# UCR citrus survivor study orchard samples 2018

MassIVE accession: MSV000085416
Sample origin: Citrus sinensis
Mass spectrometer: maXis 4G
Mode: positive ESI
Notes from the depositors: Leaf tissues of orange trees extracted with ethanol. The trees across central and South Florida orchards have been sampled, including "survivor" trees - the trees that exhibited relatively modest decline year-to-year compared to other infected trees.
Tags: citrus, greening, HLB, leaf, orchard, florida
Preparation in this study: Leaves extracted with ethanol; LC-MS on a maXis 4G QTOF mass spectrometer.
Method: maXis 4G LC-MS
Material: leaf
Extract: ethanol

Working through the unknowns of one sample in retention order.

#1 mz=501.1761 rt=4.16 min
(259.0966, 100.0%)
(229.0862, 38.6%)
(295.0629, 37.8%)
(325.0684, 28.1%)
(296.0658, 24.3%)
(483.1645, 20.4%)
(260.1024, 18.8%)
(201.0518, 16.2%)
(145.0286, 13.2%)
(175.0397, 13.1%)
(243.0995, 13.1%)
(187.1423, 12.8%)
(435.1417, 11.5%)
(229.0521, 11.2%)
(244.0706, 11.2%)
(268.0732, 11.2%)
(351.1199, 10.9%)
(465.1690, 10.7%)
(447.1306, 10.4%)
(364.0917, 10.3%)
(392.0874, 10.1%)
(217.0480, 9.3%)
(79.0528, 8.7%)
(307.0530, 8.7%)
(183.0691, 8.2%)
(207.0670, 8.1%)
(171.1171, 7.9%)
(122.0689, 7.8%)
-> Composition C26H29O10+; not identified further. This scan alone may not settle the call.

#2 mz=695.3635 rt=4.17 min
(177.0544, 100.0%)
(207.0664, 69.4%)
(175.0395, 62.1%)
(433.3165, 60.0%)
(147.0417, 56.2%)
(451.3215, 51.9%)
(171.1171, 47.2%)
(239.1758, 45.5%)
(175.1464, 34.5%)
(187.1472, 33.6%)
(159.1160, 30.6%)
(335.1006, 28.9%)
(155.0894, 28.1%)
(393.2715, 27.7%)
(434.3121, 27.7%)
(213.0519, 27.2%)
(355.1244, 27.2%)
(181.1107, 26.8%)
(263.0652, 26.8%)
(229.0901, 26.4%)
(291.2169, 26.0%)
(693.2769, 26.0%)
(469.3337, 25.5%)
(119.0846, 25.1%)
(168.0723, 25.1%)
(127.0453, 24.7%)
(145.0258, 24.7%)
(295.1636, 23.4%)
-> Tentative composition C36H55O13+. This scan alone may not settle the call.

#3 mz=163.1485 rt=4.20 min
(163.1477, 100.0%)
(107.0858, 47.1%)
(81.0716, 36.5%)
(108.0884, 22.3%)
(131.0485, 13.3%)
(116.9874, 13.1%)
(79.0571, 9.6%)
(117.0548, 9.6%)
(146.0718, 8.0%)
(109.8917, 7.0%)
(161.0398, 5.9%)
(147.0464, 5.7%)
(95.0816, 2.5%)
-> Composition C12H19+; not identified further. This scan alone may not settle the call.

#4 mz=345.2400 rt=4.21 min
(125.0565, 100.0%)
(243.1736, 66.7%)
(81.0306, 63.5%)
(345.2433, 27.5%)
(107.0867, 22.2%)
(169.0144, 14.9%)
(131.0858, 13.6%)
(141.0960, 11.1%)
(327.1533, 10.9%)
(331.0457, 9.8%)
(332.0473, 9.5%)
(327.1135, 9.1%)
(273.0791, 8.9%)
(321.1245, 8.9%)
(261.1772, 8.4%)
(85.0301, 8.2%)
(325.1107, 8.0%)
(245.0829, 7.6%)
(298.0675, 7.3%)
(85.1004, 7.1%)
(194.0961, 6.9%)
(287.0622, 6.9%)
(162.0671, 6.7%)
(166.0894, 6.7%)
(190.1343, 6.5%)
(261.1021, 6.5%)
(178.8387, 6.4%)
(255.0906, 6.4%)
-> Tentative composition C20H34NaO3+. (p = 0.79).
Peak assignments: 345.2433: C20H34NaO3+ (precursor); 243.1736: C17H23O+ loss of C3H11NaO2; 131.0858: C10H11+; 125.0565: C5H10NaO2+; 85.1004: C6H13+; 81.0306: C3H6NaO+

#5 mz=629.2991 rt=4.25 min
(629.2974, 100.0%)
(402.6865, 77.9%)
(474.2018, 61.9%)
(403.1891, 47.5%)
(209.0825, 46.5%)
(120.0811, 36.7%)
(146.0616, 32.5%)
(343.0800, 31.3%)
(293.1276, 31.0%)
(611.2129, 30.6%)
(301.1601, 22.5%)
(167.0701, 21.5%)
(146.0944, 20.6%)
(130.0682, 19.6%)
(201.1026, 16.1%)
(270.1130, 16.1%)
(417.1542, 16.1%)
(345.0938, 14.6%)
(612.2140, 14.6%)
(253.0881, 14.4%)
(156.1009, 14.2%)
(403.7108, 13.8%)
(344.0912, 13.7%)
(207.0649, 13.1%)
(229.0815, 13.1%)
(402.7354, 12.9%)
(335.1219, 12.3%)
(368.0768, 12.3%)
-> Tentative composition C35H41N4O7+. This scan alone may not settle the call. (p = 0.66).
Peak assignments: 629.2974: C35H41N4O7+ (precursor); 474.2018: C27H28N3O5+ loss of C8H13NO2; 417.1542: C23H21N4O4+; 403.1891: C26H27O4+; 368.0768: C19H14NO7+; 344.0912: C21H14NO4+; 343.0800: C18H15O7+; 293.1276: C18H17N2O2+; 270.1130: C16H16NO3+; 253.0881: C19H11N+•; 229.0815: C9H13N2O5+; 209.0825: C12H9N4+; 207.0649: C11H11O4+; 201.1026: C12H13N2O+; 167.0701: C9H11O3+; 156.1009: C8H14NO2+; 120.0811: C8H10N+

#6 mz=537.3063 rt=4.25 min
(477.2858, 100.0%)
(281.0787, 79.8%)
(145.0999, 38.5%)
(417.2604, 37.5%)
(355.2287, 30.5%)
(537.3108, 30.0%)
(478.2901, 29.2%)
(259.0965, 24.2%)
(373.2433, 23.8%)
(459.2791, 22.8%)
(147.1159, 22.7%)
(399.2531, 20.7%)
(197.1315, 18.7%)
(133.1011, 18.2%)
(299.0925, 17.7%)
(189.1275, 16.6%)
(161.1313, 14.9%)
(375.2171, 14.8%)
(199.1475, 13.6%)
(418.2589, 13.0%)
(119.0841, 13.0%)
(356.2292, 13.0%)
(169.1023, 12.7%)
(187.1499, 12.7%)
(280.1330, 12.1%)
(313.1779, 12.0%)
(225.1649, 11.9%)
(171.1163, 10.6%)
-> Precursor loses C2H4O2 to 477.2858. Small ions: 171.1163 C13H15+, 133.1011 C10H13+.

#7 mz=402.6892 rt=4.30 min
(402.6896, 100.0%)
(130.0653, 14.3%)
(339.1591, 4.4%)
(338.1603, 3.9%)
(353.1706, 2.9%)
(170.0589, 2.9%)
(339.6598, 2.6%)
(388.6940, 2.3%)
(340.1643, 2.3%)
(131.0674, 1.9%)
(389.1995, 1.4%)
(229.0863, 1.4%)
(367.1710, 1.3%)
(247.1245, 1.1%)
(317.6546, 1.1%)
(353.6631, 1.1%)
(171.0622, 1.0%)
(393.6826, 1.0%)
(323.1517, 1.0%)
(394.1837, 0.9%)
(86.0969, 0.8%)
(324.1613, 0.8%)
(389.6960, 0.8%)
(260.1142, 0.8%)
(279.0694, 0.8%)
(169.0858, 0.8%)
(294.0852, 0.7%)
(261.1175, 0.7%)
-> Small ions: 130.0653 C9H8N+, 86.0969 C5H12N+. Possible markers: 130.0653 (indole methylene).

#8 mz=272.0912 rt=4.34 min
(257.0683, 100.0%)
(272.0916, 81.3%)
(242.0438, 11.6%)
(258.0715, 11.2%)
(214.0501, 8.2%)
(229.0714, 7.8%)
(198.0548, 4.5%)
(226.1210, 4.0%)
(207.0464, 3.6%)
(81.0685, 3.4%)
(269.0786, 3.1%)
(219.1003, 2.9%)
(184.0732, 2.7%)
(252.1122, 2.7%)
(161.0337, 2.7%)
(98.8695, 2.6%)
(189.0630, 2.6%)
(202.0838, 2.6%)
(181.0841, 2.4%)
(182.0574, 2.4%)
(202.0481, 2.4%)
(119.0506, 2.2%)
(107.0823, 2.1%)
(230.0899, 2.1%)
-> Likely formula C15H13NO4 ([M+H]+, ion C15H14NO4+). This scan alone may not settle the call. (p = 0.76).
Peak assignments: 272.0916: C15H14NO4+ (precursor); 257.0683: C14H11NO4+•; 242.0438: C13H8NO4+ loss of C2H6; 214.0501: C12H8NO3+ loss of C3H6O; 198.0548: C12H8NO2+ loss of C3H6O2

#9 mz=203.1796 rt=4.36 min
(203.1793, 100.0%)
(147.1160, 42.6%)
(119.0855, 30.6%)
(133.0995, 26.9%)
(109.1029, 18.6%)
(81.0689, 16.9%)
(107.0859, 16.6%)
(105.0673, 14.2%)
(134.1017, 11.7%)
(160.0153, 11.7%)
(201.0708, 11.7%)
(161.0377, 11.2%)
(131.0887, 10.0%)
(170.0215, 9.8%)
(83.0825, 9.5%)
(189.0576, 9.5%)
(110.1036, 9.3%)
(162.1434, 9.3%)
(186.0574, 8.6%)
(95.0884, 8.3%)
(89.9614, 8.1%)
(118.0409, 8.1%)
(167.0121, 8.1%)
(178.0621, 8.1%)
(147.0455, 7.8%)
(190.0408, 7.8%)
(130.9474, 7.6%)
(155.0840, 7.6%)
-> Composition C15H23+; not identified further.

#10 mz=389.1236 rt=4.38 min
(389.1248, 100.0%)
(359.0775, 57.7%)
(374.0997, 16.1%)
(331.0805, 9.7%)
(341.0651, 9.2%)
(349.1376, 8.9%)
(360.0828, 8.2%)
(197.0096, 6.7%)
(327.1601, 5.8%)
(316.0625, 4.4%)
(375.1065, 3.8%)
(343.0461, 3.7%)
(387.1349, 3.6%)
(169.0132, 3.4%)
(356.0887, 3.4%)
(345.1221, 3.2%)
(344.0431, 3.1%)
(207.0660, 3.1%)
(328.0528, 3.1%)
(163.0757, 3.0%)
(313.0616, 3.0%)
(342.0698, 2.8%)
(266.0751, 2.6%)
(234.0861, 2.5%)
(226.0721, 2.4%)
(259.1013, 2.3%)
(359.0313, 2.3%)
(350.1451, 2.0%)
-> Composition C20H21O8+; not identified further.

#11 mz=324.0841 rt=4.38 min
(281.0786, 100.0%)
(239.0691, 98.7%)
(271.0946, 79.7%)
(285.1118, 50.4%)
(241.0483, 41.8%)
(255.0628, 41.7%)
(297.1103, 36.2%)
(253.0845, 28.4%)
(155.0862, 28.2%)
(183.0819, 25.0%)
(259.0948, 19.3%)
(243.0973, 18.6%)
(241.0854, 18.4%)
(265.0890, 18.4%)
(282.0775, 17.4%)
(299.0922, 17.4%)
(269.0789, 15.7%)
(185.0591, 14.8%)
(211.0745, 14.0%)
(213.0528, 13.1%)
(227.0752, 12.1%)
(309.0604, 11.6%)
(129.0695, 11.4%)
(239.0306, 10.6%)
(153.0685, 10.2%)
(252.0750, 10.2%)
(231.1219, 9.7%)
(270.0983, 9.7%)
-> Likely formula C16H15NO5 ([M+Na]+, ion C16H15NNaO5+). (p = 0.71).
Peak assignments: 309.0604: C15H12NNaO5+•; 281.0786: C15H14NaO4+ loss of HNCO; 269.0789: C14H14NaO4+ loss of C2HNO; 255.0628: C13H12NaO4+ loss of C3H3NO; 252.0750: C14H13NaO3+•; 241.0854: C15H13O3+ loss of CH2NNaO2; 239.0691: C15H11O3+ loss of CH4NNaO2; 239.0306: C12H8NaO4+ loss of C4H7NO; 213.0528: C11H10NaO3+ loss of C5H5NO2; 211.0745: C14H11O2+ loss of C2H4NNaO3; 185.0591: C12H9O2+ loss of C4H6NNaO3; 155.0862: C12H11+ loss of C4H4NNaO5; 129.0695: C10H9+ loss of C6H6NNaO5

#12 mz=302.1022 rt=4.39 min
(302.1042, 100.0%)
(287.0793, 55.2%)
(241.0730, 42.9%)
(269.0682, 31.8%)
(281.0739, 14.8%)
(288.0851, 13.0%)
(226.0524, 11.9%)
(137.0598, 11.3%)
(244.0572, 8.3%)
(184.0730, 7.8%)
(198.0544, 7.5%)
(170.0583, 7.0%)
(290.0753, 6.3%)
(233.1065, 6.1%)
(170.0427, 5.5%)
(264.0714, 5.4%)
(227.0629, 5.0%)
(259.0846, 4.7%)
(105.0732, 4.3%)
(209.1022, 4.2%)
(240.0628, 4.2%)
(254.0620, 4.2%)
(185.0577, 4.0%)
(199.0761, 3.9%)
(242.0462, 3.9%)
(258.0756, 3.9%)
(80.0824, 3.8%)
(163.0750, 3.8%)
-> Candidate ion formulas, none certain: C16H16NO5+, score 0.74. If right, neutral C16H15NO5, [M+H]+. Under C16H16NO5+: fragment formulas: 258.0756 C14H12NO4+, 199.0761 C13H11O2+, 198.0544 C12H8NO2+, 163.0750 C10H11O2+, 137.0598 C8H9O2+.

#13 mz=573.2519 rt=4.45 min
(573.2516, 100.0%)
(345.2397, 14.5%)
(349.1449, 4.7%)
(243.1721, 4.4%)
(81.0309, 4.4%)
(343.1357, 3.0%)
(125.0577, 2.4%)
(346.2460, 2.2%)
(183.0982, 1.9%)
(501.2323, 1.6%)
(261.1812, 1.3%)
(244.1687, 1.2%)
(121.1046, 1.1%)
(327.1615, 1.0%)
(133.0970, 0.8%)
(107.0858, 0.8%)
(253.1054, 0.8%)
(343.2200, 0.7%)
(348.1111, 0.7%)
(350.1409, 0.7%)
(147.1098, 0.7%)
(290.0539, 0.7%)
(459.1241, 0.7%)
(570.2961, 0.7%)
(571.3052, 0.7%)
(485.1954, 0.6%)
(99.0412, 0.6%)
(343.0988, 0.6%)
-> Tentative composition C25H42NaO13+. (p = 0.60).
Peak assignments: 573.2516: C25H42NaO13+ (precursor); 501.2323: C24H37O11+ loss of CH5NaO2; 345.2397: C20H34NaO3+; 343.1357: C14H24NaO8+; 343.0988: C13H20NaO9+; 253.1054: C11H18NaO5+; 243.1721: C15H24NaO+; 183.0982: C8H16NaO3+; 125.0577: C5H10NaO2+; 107.0858: C8H11+; 99.0412: C3H8NaO2+; 81.0309: C3H6NaO+

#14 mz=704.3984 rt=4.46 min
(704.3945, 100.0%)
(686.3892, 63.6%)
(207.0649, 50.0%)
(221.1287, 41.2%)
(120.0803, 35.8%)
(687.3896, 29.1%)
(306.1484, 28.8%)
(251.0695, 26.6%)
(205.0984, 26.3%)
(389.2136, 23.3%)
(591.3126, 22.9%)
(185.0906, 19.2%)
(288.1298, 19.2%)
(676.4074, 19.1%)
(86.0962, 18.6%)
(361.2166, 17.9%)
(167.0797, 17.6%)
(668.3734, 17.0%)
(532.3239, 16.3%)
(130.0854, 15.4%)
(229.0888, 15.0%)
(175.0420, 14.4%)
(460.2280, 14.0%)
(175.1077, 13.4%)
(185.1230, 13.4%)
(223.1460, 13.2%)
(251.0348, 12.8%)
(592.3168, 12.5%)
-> Likely formula C34H53N7O9 ([M+H]+, ion C34H54N7O9+). This scan alone may not settle the call. (p = 0.82).
Peak assignments: 704.3945: C34H54N7O9+ (precursor); 686.3892: C34H52N7O8+ loss of H2O; 591.3126: C28H43N6O8+ loss of C6H11NO; 460.2280: C20H34N3O9+; 389.2136: C15H29N6O6+; 361.2166: C25H29O2+; 306.1484: C20H20NO2+; 251.0695: C16H11O3+; 221.1287: C12H17N2O2+; 207.0649: C11H11O4+; 185.0906: C6H11N5O2+•; 175.1077: C7H15N2O3+; 167.0797: C6H9N5O+•; 130.0854: C6H12NO2+; 120.0803: C8H10N+; 86.0962: C5H12N+

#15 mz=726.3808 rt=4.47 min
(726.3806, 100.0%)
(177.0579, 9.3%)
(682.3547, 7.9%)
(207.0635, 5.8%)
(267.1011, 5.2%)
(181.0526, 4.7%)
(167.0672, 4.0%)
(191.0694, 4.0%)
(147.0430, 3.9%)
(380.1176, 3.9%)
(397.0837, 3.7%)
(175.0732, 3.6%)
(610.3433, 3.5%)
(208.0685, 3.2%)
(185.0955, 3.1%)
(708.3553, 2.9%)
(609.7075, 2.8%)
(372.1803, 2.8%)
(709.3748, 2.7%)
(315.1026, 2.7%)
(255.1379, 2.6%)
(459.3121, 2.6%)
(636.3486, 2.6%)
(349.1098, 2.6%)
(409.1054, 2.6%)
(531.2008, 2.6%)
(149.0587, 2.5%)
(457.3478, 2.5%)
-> Tentative composition C34H53N7NaO9+. This scan alone may not settle the call. (p = 0.82).
Peak assignments: 726.3806: C34H53N7NaO9+ (precursor); 709.3748: C34H52N7NaO8+•; 349.1098: C10H17N6O8+; 315.1026: C8H16N6NaO6+; 267.1011: C17H15O3+; 255.1379: C17H19O2+; 208.0685: C7H11N3NaO3+; 191.0694: C11H11O3+; 185.0955: C13H13O+; 181.0526: C12H7NO+•; 177.0579: C13H7N+•; 149.0587: C9H9O2+; 147.0430: C9H7O2+

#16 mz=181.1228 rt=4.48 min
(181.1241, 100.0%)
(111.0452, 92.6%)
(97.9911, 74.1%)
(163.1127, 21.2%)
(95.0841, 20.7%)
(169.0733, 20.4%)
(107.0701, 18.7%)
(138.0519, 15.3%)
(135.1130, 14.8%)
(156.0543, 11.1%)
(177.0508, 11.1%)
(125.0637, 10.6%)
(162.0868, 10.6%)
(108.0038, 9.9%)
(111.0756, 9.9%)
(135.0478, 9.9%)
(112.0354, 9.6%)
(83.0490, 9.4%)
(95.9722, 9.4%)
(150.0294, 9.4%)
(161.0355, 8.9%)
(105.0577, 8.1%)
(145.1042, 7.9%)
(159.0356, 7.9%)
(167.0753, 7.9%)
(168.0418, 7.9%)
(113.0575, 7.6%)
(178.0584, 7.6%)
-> Precursor loses H2O to 163.1127. Small ions: 83.0490 C5H7O+.

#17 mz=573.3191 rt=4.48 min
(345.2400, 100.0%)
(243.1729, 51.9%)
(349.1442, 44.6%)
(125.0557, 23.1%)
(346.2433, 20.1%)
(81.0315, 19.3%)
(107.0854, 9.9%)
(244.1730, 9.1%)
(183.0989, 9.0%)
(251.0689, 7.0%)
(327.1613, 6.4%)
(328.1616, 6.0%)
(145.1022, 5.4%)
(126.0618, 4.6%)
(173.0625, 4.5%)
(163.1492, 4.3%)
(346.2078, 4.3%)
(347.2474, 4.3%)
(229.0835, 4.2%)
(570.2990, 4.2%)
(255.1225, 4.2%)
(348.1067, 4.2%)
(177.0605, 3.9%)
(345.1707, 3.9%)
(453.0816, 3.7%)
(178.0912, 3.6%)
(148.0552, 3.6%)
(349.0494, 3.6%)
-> Tentative composition C34H46NaO6+. (p = 0.57).
Peak assignments: 349.1442: C22H21O4+; 345.2400: C20H34NaO3+; 255.1225: C13H19O5+; 229.0835: C12H14NaO3+; 183.0989: C8H16NaO3+; 107.0854: C8H11+; 81.0315: C3H6NaO+

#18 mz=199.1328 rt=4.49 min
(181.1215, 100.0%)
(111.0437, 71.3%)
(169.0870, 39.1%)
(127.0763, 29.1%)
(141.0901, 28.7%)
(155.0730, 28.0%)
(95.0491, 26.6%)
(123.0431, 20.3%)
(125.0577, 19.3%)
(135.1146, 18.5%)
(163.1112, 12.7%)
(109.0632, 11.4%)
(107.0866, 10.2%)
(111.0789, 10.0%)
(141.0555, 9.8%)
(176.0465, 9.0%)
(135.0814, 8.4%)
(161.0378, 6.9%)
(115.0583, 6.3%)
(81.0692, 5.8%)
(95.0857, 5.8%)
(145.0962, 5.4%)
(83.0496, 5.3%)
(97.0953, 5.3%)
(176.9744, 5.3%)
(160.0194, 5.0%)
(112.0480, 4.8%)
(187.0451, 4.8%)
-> Likely formula C11H18O3 ([M+H]+, ion C11H19O3+). This scan alone may not settle the call. (p = 0.89).
Peak assignments: 181.1215: C11H17O2+ loss of H2O; 163.1112: C11H15O+ loss of 2 H2O; 141.0901: C8H13O2+ loss of C3H6O; 141.0555: C7H9O3+ loss of C4H10; 111.0437: C6H7O2+ loss of C5H12O; 95.0857: C7H11+ loss of C4H8O3; 95.0491: C6H7O+ loss of C5H12O2; 83.0496: C5H7O+ loss of C6H12O2; 81.0692: C6H9+ loss of C5H10O3

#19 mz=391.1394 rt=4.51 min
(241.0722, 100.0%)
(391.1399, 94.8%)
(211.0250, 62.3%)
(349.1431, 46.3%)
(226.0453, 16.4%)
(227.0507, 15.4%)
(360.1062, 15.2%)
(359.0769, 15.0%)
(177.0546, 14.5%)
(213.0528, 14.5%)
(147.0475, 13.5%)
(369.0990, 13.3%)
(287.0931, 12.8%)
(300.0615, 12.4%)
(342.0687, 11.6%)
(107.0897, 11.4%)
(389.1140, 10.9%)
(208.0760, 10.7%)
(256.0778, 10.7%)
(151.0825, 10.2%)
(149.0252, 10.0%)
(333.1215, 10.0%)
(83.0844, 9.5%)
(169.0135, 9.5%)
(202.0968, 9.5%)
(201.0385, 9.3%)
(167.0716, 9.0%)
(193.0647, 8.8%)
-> Composition C20H23O8+; not identified further. This scan alone may not settle the call.
